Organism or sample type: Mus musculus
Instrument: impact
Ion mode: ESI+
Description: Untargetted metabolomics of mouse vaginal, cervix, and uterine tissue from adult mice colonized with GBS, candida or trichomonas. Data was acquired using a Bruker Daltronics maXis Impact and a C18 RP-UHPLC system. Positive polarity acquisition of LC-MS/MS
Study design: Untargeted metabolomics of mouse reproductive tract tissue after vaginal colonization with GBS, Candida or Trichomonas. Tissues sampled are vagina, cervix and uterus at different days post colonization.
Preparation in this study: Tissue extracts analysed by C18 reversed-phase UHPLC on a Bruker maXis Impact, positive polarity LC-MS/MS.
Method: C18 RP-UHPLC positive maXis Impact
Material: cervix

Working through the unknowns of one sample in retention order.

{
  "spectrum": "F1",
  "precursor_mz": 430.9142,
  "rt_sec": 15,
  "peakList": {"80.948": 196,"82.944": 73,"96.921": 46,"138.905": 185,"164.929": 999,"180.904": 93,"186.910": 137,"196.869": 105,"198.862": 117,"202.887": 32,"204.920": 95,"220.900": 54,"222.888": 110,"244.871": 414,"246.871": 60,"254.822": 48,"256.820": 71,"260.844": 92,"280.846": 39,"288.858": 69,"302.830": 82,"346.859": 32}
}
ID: Reads as inorganic or metal-containing ion. Confidence 0.80.

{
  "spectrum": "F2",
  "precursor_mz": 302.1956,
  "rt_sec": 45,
  "peakList": {"81.071": [87, "C6H9+"],"84.081": [43, "C5H10N+"],"102.091": [999, "C5H12NO+"],"103.095": 50,"123.117": [251, "C9H15+ (loss of C6H13NO5)"],"124.120": 48,"128.108": [115, "C7H14NO+ (loss of C8H14O4)"],"263.906": 55,"302.196": [254, "precursor"]}
}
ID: Tentatively CC1(C)CC(OC(=O)CCC(=O)O)CC(C)(C)N1CCO (C15H27NO5, [M+H]+). Confidence 0.66.
Chance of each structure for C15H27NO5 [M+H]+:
CC1(C)CC(OC(=O)CCC(=O)O)CC(C)(C)N1CCO 66%
CC1(C)CC(O)CC(C)(C)N1CCOC(=O)CCC(=O)O 5%
CCON1C(C)(C)CC(OC(=O)CCC(=O)O)CC1(C)C 4%
CC(O)N1C(C)(C)CC(OC(=O)CCC(=O)O)CC1(C)C 3%
none of these 22%

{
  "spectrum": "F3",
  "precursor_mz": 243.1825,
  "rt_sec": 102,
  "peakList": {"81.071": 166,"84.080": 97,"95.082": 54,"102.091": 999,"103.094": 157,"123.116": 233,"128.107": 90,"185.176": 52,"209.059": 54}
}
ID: Small ions: 84.080 C5H10N+, 81.071 C6H9+.

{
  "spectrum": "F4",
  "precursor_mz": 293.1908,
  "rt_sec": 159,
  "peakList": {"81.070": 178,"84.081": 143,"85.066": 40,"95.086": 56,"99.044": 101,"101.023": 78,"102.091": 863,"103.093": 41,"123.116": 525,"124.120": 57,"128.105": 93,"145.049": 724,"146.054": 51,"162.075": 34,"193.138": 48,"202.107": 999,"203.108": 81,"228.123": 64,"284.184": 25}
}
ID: Small ions: 95.086 C7H11+, 84.081 C5H10N+, 81.070 C6H9+.

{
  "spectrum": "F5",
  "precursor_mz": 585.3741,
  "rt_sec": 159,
  "peakList": {"84.081": [29, "C5H10N+"],"102.091": [389, "C5H12NO+"],"103.097": 41,"123.116": [65, "C9H15+"],"128.106": [62, "C7H14NO+"],"145.051": [16, "C6H9O4+"],"184.167": 74,"202.107": [364, "C9H16NO4+"],"203.109": 29,"228.122": [42, "C11H18NO4+"],"284.187": [87, "C15H26NO4+"],"285.190": 27,"302.196": [70, "C15H28NO5+"],"324.220": [16, "C18H30NO4+"],"385.272": [96, "C20H37N2O5+"],"402.213": [70, "C19H32NO8+ (loss of C11H21NO)"],"485.366": 24,"585.375": [999, "precursor"]}
}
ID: Ion C30H53N2O9+, likely [M+H]+ of C30H52N2O9; structure open. Confidence 0.72.

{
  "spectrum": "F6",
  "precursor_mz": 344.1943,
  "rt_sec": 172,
  "peakList": {"81.068": 28,"84.080": [47, "C5H10N+"],"99.043": [47, "C3H8NaO2+"],"101.023": [40, "C4H5O3+"],"102.090": 35,"123.116": [149, "C9H15+"],"126.056": [33, "C6H8NO2+"],"143.093": 86,"145.049": 330,"202.107": [527, "C10H15N2NaO+•"],"203.111": 32,"344.194": [999, "precursor"]}
}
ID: Ion formula probably C17H27N3NaO3+. Another ion of the same compound would help confirm this. Confidence 0.69.

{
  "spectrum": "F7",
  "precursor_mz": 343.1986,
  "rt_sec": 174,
  "peakList": {"81.070": [60, "C6H9+"],"84.079": 26,"95.086": 27,"99.044": [60, "C5H7O2+"],"101.025": 31,"102.092": [56, "C5H12NO+"],"123.116": [180, "C9H15+"],"124.119": 27,"145.049": [568, "C6H9O4+ (loss of C9H18N4O)"],"146.052": 20,"162.073": 38,"202.107": [999, "C9H16NO4+ (loss of C6H11N3O)"],"203.058": 20,"203.109": 123,"228.122": 59,"243.151": 38,"244.149": 23,"284.184": 28,"290.905": 29,"324.211": 38}
}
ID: Ion formula probably C15H27N4O5+. This spectrum alone may not be enough to confirm it. Confidence 0.58.

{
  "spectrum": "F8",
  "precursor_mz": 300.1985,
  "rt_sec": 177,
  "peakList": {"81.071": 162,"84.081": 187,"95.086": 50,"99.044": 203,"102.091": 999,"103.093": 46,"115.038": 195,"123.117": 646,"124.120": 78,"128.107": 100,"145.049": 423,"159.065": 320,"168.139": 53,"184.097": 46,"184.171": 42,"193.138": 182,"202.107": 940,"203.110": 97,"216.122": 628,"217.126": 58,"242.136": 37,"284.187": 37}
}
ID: Probably not a sample metabolite as such: magnesium adduct ion, MgC12H31NO4Na+. Confidence 0.56.

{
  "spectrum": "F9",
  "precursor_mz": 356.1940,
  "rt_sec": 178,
  "peakList": {"164.106": [59, "C8H15NNaO+ (loss of C10H12N2O2)"],"244.119": 31,"271.141": [345, "C14H20N2NaO2+ (loss of C4H7NO)"],"272.143": 47,"356.195": [999, "precursor"]}
}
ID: Ion C18H27N3NaO3+, likely [M+Na]+ of C18H27N3O3; structure open. Another ion of the same compound would help confirm this. Confidence 0.85.

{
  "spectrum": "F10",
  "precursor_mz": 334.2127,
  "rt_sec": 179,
  "peakList": {"86.060": [72, "C4H8NO+"],"98.060": [144, "C5H8NO+"],"102.092": 28,"124.075": [542, "C7H10NO+"],"125.080": 30,"136.111": 59,"138.094": 21,"145.047": 40,"164.106": [999, "C10H14NO+ (loss of C8H14N2O2)"],"165.110": 109,"202.107": 35,"209.128": 28,"249.159": [42, "C14H21N2O2+ (loss of C4H7NO)"],"331.212": 30,"334.215": [34, "precursor"]}
}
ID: Ion C18H28N3O3+, likely [M+H]+ of C18H27N3O3; structure open. Confidence 0.89.
Chance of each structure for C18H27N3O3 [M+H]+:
O=C1CCCN1C=CCC(CCN1CCCC1=O)N1CCCC1=O (in silico) 7%
O=C1CCCN1C1CC(N2CCCC2=O)CC(N2CCCC2=O)C1 (in silico) 3%
none of these 90%

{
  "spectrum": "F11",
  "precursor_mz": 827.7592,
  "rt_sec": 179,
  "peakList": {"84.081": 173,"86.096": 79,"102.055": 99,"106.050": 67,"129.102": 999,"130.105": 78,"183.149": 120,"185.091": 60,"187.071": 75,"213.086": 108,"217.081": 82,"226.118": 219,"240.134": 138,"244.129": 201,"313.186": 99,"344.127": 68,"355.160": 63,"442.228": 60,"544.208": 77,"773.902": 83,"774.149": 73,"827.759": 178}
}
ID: Small ions: 106.050 C3H8NO3+, 102.055 C4H8NO2+, 86.096 C5H12N+, 84.081 C5H10N+. Often a marker: 84.081 (lysine or pipecolate immonium); isomers are possible.

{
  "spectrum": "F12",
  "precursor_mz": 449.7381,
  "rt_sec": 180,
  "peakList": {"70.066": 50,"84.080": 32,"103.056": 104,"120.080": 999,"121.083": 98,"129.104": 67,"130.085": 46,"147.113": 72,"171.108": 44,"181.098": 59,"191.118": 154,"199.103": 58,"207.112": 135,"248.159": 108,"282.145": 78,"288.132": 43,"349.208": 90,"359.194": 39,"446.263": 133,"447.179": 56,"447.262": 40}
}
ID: Small ions: 120.080 C8H10N+, 70.066 C4H8N+. Often a marker: 120.080 (phenylalanine immonium); isomers are possible.

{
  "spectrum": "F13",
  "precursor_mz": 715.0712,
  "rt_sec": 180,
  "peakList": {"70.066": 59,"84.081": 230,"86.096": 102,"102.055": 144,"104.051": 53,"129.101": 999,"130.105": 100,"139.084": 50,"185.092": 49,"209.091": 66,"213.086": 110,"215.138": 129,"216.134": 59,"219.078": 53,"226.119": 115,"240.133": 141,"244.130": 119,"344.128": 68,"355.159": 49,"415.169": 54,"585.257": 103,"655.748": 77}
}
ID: Small ions: 102.055 C4H8NO2+, 86.096 C5H12N+, 84.081 C5H10N+, 70.066 C4H8N+. Often a marker: 84.081 (lysine or pipecolate immonium); isomers are possible.

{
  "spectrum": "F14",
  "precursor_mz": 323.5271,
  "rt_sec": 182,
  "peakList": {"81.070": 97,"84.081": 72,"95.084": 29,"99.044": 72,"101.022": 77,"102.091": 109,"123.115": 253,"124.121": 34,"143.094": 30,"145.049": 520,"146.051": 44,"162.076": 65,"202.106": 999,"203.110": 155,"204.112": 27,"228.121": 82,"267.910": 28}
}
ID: Small ions: 84.081 C5H10N+, 81.070 C6H9+.

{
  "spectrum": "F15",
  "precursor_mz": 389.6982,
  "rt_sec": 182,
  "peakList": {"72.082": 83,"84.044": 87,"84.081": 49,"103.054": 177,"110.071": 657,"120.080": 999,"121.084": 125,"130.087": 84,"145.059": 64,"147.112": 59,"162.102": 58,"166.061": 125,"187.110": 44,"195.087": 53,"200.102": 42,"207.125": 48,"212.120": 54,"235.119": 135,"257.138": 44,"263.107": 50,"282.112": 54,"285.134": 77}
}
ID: Small ions: 147.112 C6H15N2O2+, 130.087 C6H12NO2+, 120.080 C8H10N+, 110.071 C5H8N3+, 103.054 C8H7+, 84.044 C4H6NO+, 72.082 C4H10N+. Often a marker: 120.080 (phenylalanine immonium), 110.071 (histidine immonium); isomers are possible.

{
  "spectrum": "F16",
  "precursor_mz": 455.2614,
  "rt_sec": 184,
  "peakList": {"102.090": 29,"239.089": [88, "C10H16NaO5+"],"455.263": [999, "precursor"]}
}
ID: Ion formula probably C22H40NaO8+. A better scan would help confirm this. Confidence 0.82.

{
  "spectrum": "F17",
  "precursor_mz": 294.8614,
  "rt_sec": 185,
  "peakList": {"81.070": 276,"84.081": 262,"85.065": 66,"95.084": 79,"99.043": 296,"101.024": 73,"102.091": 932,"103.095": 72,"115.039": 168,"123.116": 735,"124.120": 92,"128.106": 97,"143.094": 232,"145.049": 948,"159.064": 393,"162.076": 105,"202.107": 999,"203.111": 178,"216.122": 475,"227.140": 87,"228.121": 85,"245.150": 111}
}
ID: Small ions: 84.081 C5H10N+, 81.070 C6H9+. Often a marker: 84.081 (lysine or pipecolate immonium); isomers are possible.

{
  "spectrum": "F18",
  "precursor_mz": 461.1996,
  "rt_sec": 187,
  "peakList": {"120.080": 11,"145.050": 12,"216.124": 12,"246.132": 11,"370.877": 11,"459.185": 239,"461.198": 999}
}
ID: Formula candidates: C16H33N2O13+, score 0.12.

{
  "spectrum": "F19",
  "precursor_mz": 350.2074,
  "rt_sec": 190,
  "peakList": {"81.070": [91, "C6H9+"],"84.081": [79, "C5H10N+"],"99.044": [131, "C5H7O2+"],"101.023": 39,"102.090": [108, "C5H12NO+"],"115.039": [62, "C5H7O3+"],"123.116": [343, "C9H15+"],"124.119": 39,"143.094": 149,"145.049": [533, "C6H9O4+"],"159.065": [215, "C7H11O4+ (loss of C11H17N3)"],"162.077": 35,"176.091": 38,"202.107": [999, "C9H16NO4+ (loss of C9H12N2)"],"203.108": 92,"216.122": [343, "C10H18NO4+ (loss of C8H10N2)"],"217.126": 42,"228.125": 58,"243.147": 54,"250.155": 32,"284.187": 30,"324.219": 59}
}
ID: Ion C18H28N3O4+, likely [M+H]+ of C18H27N3O4; structure open. A better scan would help confirm this. Confidence 0.71.
Chance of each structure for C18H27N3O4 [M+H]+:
Leu-Ala-Phe, CC(C)CC(N)C(=O)NC(C)C(=O)NC(Cc1ccccc1)C(=O)O 6%
Phe-Ala-Ile, CCC(C)C(NC(=O)C(C)NC(=O)C(N)Cc1ccccc1)C(=O)O 6%
Phe-Ile-Ala, CCC(C)C(NC(=O)C(N)Cc1ccccc1)C(=O)NC(C)C(=O)O 4%
Ala-Phe-Leu, CC(C)CC(NC(=O)C(Cc1ccccc1)NC(=O)C(C)N)C(=O)O 4%
Phe-Leu-Ala, CC(C)CC(NC(=O)C(N)Cc1ccccc1)C(=O)NC(C)C(=O)O 4%
none of these 76%

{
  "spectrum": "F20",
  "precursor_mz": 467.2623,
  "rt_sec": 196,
  "peakList": {"129.104": 16,"190.121": [45, "C10H17NNaO+"],"202.109": 14,"297.154": 22,"299.169": 15,"331.219": 14,"382.211": 462,"383.209": 89,"384.224": 16,"467.262": [999, "precursor"]}
}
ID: Ion formula probably C24H36N4NaO4+. Confidence 0.56.
Chance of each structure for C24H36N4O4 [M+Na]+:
CCCNC(=O)N(C)CC1Oc2ncc(C3=CCCC3)cc2C(=O)N(C(C)CO)CC1C 7%
CC(C)NC(=O)N1CCC(CC(=O)O)C(CCN2CC3CC(C2)c2cccc(=O)n2C3)C1 4%
none of these 89%

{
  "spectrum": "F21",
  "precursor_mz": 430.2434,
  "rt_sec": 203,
  "peakList": {"81.071": 34,"84.081": [43, "C5H10N+ tetrahydropyridinium (piperidine type)"],"99.044": [42, "C5H7O2+"],"102.091": [69, "C5H12NO+"],"115.038": [107, "C5H7O3+ (piece *C(=O)CCC(=O)OC)"],"123.116": [164, "C9H15+"],"159.065": [336, "C7H11O4+ (piece *CCOC(=O)CCC(=O)OC)"],"160.066": 21,"176.089": 30,"216.122": [999, "C10H18NO4+"],"217.125": 110,"242.138": [70, "C12H20NO4+ (loss of C9H16O4)"],"430.244": [120, "precursor"]}
}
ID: Likely COC(=O)CCC(=O)OCCN1C(C)(C)CC(OC(=O)CCC(=O)OC)CC1(C)C (C21H35NO8, [M+H]+). Likely class: Carboxylic acids and derivatives. Confidence 0.78.
Chance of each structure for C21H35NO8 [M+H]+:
COC(=O)CCC(=O)OCCN1C(C)(C)CC(OC(=O)CCC(=O)OC)CC1(C)C 78%
none of these 22%

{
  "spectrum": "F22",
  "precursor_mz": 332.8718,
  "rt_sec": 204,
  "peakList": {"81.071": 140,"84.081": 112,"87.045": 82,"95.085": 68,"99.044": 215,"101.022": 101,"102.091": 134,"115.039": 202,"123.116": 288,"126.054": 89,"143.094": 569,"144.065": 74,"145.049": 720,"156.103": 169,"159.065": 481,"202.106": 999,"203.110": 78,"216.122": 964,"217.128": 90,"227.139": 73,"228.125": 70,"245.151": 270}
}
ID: Small ions: 115.039 C5H7O3+, 95.085 C7H11+, 87.045 C4H7O2+, 84.081 C5H10N+, 81.071 C6H9+.
